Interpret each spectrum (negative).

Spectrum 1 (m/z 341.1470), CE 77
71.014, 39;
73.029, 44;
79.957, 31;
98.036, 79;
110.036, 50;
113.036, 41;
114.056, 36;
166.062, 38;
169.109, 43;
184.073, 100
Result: Low-mass fragments fit 169.109 C7H13N4O-, 114.056 C5H8NO2-, 113.036 C4H5N2O2-, 110.036 C4H4N3O-, 98.036 C3H4N3O-, 73.029 C3H5O2-, 71.014 C3H3O2-. Tentative formulas, best first: C14H21N4O6-, score 0.47. Retention 10.6 min.

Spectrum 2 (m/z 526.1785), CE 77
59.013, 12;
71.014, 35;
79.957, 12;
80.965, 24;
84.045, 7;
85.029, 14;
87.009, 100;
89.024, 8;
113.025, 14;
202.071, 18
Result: Neutral losses: C12H20O10 to 202.071. Low-mass fragments fit 113.025 C5H5O3-, 89.024 C3H5O3-, 87.009 C3H3O3-, 85.029 C4H5O2-, 84.045 C4H6NO-, 71.014 C3H3O2-, 59.013 C2H3O2-. Tentative formulas, best first: C21H36NO10S2-, score 0.18. Retention 10.4 min.

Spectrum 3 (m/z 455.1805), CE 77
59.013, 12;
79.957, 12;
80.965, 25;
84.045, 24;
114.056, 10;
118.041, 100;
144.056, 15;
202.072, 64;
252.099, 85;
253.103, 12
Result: Low-mass fragments fit 144.056 C8H6N3-, 118.041 C6H4N3-, 114.056 C5H8NO2-, 84.045 C4H6NO-, 59.013 C2H3O2-. Retention 10.4 min.

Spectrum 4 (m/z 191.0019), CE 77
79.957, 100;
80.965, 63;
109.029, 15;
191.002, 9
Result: Likely inorganic or metal-containing ion. Estimated probability 0.80. Retention 10.8 min.

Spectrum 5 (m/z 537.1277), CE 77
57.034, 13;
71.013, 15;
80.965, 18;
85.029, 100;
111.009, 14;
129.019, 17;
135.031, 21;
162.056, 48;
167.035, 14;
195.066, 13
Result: Low-mass fragments fit 135.031 C5H3N4O-, 129.019 C5H5O4-, 111.009 C5H3O3-, 85.029 C4H5O2-, 71.013 C3H3O2-, 57.034 C3H5O-. Retention 10.8 min.

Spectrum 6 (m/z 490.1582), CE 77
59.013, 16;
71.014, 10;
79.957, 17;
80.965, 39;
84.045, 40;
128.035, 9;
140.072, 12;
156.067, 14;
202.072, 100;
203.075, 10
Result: Low-mass fragments fit 156.067 C7H10NO3-, 140.072 C7H10NO2-, 128.035 C5H6NO3-, 84.045 C4H6NO-, 71.014 C3H3O2-, 59.013 C2H3O2-. Retention 10.6 min.

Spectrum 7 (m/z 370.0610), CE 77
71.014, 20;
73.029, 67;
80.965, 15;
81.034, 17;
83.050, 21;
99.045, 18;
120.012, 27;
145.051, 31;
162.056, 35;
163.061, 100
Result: Low-mass fragments fit 163.061 C6H11O5-, 145.051 C6H9O4-, 99.045 C5H7O2-, 83.050 C5H7O-, 81.034 C5H5O-, 73.029 C3H5O2-, 71.014 C3H3O2-. Tentative formulas, best first: C15H16NO8S-, score 0.45. The spectrum may be mixed. Retention 10.7 min.

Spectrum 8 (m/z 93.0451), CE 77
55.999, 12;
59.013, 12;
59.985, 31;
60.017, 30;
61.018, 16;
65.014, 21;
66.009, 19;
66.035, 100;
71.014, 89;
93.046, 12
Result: Best ion formula, uncertain: C5H5N2-. Retention 10.7 min.

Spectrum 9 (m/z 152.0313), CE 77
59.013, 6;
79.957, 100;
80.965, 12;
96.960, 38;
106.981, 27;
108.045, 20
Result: Low-mass fragments fit 59.013 C2H3O2-. The spectrum may be mixed. Retention 10.5 min.

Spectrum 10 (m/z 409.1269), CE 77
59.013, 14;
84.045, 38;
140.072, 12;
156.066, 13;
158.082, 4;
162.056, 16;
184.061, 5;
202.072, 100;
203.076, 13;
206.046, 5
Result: Likely metal adduct ion. Estimated probability 0.50. Retention 10.6 min.

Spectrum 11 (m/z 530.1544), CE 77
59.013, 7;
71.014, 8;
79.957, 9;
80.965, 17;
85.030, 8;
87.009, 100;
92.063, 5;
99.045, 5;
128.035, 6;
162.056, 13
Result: Low-mass fragments fit 128.035 C5H6NO3-, 99.045 C5H7O2-, 87.009 C3H3O3-, 85.030 C4H5O2-, 71.014 C3H3O2-, 59.013 C2H3O2-. Retention 10.8 min.

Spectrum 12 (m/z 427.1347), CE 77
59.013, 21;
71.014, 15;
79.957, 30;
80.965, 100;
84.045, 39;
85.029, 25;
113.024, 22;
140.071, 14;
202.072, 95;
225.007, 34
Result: Best ion formula, uncertain: C16H24N2NaO10-. Another ion of the same compound would help confirm this. Estimated probability 0.84. Retention 10.6 min.
Peak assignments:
  202.072 C8H12NO5-
  140.071 C7H10NO2-
  113.024 C5H5O3-
  85.029 C4H5O2-
  84.045 C4H6NO-
  71.014 C3H3O2-
  59.013 C2H3O2-

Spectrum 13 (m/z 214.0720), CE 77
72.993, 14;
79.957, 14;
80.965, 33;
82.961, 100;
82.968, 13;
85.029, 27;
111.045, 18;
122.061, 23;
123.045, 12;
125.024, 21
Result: Best ion formula, uncertain: C9H12NO5-. Some main peaks are unassigned, so the spectrum may be mixed. Retention 10.5 min.

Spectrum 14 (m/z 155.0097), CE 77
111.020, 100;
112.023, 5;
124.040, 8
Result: [M-H]- of C5H4N2O4, probably Orotic acid, O=C(O)c1cc(O)nc(O)n1. Estimated probability 0.81. Retention 10.7 min.
Candidates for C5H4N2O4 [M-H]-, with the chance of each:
  0.81 Orotic acid, O=C(O)c1cc(O)nc(O)n1
  0.19 other
Peak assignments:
  111.020 C4H3N2O2- (CO2 lost)

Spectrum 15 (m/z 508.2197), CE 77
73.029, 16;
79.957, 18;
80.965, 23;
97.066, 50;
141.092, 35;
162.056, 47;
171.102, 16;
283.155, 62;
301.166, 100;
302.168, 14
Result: Low-mass fragments fit 171.102 C9H15O3-, 141.092 C8H13O2-, 97.066 C6H9O-, 73.029 C3H5O2-. Retention 10.7 min.

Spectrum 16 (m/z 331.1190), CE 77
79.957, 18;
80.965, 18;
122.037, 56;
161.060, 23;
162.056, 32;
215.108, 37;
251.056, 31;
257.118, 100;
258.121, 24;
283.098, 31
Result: Neutral losses: C2H2O3 to 257.118. Tentative formulas, best first: C10H25N2O6P2-, score 0.16. Retention 10.6 min.

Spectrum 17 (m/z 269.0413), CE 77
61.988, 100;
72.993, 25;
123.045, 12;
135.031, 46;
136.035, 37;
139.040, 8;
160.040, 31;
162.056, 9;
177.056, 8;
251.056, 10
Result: Best ion formula, uncertain: C10H9N2O7-. Estimated probability 0.58. The spectrum may be mixed. Retention 10.7 min.
Peak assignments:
  162.056 C9H8NO2-
  160.040 C9H6NO2-
  139.040 C7H7O3-
  123.045 C7H7O2-
  72.993 C2HO3-

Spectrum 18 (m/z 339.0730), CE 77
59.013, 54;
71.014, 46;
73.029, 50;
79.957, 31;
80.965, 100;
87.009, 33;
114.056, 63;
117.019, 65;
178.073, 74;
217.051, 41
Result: Low-mass fragments fit 117.019 C4H5O4-, 114.056 C5H8NO2-, 87.009 C3H3O3-, 73.029 C3H5O2-, 71.014 C3H3O2-, 59.013 C2H3O2-. The spectrum may be mixed. Retention 10.7 min.

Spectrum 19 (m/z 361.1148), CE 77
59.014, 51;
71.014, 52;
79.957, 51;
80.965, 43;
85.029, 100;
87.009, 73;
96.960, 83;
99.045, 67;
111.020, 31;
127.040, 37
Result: Low-mass fragments fit 127.040 C6H7O3-, 111.020 C4H3N2O2-, 99.045 C5H7O2-, 87.009 C3H3O3-, 85.029 C4H5O2-, 71.014 C3H3O2-, 59.014 C2H3O2-. Tentative formulas, best first: C16H25O5S2-, score 0.12. Retention 10.6 min.

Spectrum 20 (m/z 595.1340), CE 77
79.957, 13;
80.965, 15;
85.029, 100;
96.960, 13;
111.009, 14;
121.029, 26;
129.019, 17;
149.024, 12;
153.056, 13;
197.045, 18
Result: Low-mass fragments fit 153.056 C8H9O3-, 129.019 C5H5O4-, 111.009 C5H3O3-, 85.029 C4H5O2-. Tentative formulas, best first: C23H31O16S-, score 0.14. Retention 10.6 min.

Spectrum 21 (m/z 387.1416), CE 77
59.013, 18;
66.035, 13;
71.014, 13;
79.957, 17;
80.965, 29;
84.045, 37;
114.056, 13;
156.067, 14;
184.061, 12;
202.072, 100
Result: Best ion formula, uncertain: C16H23N2O9-. Another ion of the same compound would help confirm this. Estimated probability 0.90. Retention 10.6 min.
Peak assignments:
  202.072 C8H12NO5-
  184.061 C8H10NO4-
  156.067 C7H10NO3-
  114.056 C5H8NO2-
  84.045 C4H6NO-
  71.014 C3H3O2-
  66.035 C4H4N-
  59.013 C2H3O2-

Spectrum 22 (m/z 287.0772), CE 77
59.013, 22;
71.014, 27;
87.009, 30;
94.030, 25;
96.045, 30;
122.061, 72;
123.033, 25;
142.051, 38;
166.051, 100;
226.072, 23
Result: Low-mass fragments fit 142.051 C6H8NO3-, 122.061 C7H8NO-, 96.045 C5H6NO-, 94.030 C5H4NO-, 87.009 C3H3O3-, 71.014 C3H3O2-, 59.013 C2H3O2-. Retention 10.7 min.

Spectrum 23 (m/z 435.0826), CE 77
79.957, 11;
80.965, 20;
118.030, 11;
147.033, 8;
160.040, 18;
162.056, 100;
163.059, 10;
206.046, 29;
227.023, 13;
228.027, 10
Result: Tentative formulas, best first: C14H19N4O10S-, score 0.44. Retention 10.7 min.

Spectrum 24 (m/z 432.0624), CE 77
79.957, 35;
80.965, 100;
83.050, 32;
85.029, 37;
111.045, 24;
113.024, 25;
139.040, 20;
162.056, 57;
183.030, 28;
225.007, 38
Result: Low-mass fragments fit 139.040 C7H7O3-, 113.024 C5H5O3-, 111.045 C6H7O2-, 85.029 C4H5O2-, 83.050 C5H7O-. Tentative formulas, best first: C13H22NO11S2-, score 0.18. Retention 10.8 min.

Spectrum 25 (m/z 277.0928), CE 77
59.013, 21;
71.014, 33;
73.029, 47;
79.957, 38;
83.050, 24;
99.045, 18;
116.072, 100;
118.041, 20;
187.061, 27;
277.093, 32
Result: The ion is C11H17O8-. Estimated probability 0.93. Retention 10.6 min.
Peak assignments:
  277.093 C11H17O8- precursor
  187.061 C8H11O5- (C3H6O3 lost)
  99.045 C5H7O2-
  83.050 C5H7O-
  73.029 C3H5O2-
  71.014 C3H3O2-
  59.013 C2H3O2-

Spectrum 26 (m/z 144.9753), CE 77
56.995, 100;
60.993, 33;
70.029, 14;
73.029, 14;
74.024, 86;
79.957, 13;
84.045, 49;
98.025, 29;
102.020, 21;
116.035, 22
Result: No annotation. Retention 10.8 min.

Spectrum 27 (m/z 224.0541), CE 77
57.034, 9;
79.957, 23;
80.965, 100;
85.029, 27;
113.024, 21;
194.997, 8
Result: The ion is C8H11NNaO5-. Another ion of the same compound would help confirm this. Some main peaks are unassigned, so the spectrum may be mixed. Retention 10.5 min.

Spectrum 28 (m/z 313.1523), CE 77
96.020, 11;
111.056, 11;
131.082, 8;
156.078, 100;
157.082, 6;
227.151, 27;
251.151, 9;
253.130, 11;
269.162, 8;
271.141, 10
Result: Neutral losses: C2H4O2 to 253.130, C3H2O3 to 227.151. Tentative formulas, best first: C13H21N4O5-, score 0.76. If right, neutral C13H22N4O5, [M-H]-. If C13H21N4O5-: peaks explained: 271.141 C11H19N4O4-, 269.162 C12H21N4O3-, 253.130 C11H17N4O3-, 251.151 C12H19N4O2-, 227.151 C10H19N4O2-, 156.078 C6H10N3O2-, 131.082 C5H11N2O2-, 111.056 C5H7N2O-, 96.020 C3H2N3O-. Retention 10.5 min.

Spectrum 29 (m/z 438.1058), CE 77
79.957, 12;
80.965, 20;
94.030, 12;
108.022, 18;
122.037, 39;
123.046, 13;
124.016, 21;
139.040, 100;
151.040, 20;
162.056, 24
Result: Low-mass fragments fit 139.040 C7H7O3-, 123.046 C7H7O2-, 94.030 C5H4NO-. Tentative formulas, best first: C16H24NO11S-, score 0.28. Retention 10.8 min.

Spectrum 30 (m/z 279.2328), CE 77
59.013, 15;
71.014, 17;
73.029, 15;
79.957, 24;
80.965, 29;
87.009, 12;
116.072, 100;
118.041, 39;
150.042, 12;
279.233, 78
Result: Best ion formula, uncertain: C18H31O2-. Some main peaks are unassigned, so the spectrum may be mixed. Retention 10.7 min.

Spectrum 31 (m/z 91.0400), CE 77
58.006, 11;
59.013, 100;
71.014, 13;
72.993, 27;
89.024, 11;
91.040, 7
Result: [M-H]- of C3H8O3, probably Glycerol, OCC(O)CO. Class: Organooxygen compounds. Estimated probability 0.79. Retention 10.6 min.
Candidates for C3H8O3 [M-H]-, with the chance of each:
  0.79 Glycerol, OCC(O)CO
  0.21 other
Peak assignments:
  91.040 C3H7O3- precursor
  59.013 C2H3O2- (CH4O lost)

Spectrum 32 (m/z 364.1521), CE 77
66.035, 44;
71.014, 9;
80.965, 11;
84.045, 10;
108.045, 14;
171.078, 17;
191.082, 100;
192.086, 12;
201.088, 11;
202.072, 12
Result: Low-mass fragments fit 171.078 C7H11N2O3-, 108.045 C6H6NO-, 84.045 C4H6NO-, 71.014 C3H3O2-, 66.035 C4H4N-. Retention 10.5 min.

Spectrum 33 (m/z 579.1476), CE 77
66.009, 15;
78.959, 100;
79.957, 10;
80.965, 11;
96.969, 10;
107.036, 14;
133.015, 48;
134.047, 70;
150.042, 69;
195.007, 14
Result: Best ion formula, uncertain: C20H24N10O9P-. Class: Purine nucleotides. Estimated probability 0.60. Retention 10.8 min.
Candidates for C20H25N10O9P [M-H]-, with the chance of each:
  0.30 Nc1nc2c(ncn2C2CC(O)C(COP(=O)(O)OC3CC(n4cnc5c(N)ncnc54)OC3CO)O2)c(=O)[nH]1
  0.05 Nc1nc2c(ncn2C2CC(OP(=O)(O)OCC3OC(n4cnc5c(N)ncnc54)CC3O)C(CO)O2)c(=O)[nH]1
  0.65 other
Peak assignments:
  150.042 C5H4N5O-
  134.047 C5H4N5-
  107.036 C4H3N4-
  96.969 H2O4P-
  78.959 O3P-

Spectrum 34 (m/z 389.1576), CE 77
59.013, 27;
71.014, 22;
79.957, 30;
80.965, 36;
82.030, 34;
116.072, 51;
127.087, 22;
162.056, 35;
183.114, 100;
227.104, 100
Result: Tentative formulas, best first: C17H29N2O4S2-, score 0.75; C17H21N6O5-, score 0.17. If C17H29N2O4S2-: peaks explained: 227.104 C10H15N2O4-, 183.114 C9H15N2O2-, 162.056 C9H8NO2-, 127.087 C6H11N2O-, 116.072 C5H10NO2-, 82.030 C4H4NO-, 80.965 HO3S-, 71.014 C3H3O2-, 59.013 C2H3O2-. Retention 10.7 min.

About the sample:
Species named by the depositors: Mus musculus
Mass spectrometer: Thermo Q Exactive Orbitrap
Preparation in this study: Stool homogenized in 50% acetonitrile, extracted with cold methanol containing labelled internal standards; 10 uL injected on HILIC (ZIC-pHILIC) LC-MS, Q Exactive Orbitrap, full scan with polarity switching, 85-1275 m/z; IDEOM processing.
Study design: Germ-free NOD mice were colonized with stool microbiota from human trial participants who did or did not respond to short-chain fatty acid biotherapy. Stool metabolomes of the pups were compared between mice receiving responder and non-responder microbiota.
Sample: chromatography: HILIC; Merck SeQuant ZIC-pHILIC (150 x 2.1mm,5um); material: Feces
Study: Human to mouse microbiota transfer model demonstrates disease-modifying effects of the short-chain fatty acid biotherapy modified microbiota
